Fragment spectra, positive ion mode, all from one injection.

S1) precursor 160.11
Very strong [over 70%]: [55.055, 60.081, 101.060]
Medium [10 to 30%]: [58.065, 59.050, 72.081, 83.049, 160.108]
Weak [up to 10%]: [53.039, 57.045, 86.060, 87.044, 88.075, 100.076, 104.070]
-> Fragments with one fitting formula: 101.060 C5H9O2+, 87.044 C4H7O2+, 83.049 C5H7O+, 72.081 C4H10N+, 60.081 C3H10N+, 59.050 C3H7O+, 58.065 C3H8N+, 57.045 C2H5N2+, 55.055 C4H7+. RT 11.0 min.

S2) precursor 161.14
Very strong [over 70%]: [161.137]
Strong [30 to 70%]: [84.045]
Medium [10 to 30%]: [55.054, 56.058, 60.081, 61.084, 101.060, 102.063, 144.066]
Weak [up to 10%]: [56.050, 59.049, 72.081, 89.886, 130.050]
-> Fragments with one fitting formula: 72.081 C4H10N+, 60.081 C3H10N+, 56.050 C3H6N+. RT 11.0 min.

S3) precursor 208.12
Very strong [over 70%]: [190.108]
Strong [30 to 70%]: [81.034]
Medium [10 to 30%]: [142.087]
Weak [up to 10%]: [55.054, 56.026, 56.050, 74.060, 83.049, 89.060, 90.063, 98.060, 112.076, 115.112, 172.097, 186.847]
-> Fragments with one fitting formula: 142.087 C7H12NO2+, 74.060 C3H8NO+, 56.050 C3H6N+, 55.054 C4H7+. RT 11.0 min.

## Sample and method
Organism: Homo sapiens
Acquired on: Q Exactive
Extract: chloroform/methanol/water (1:3:1)
Smoking: NonSmoker
Clinical group: resistant hypertension patients
Method: pHILIC, Q Exactive, positive mode MS/MS
Material: urine
Study: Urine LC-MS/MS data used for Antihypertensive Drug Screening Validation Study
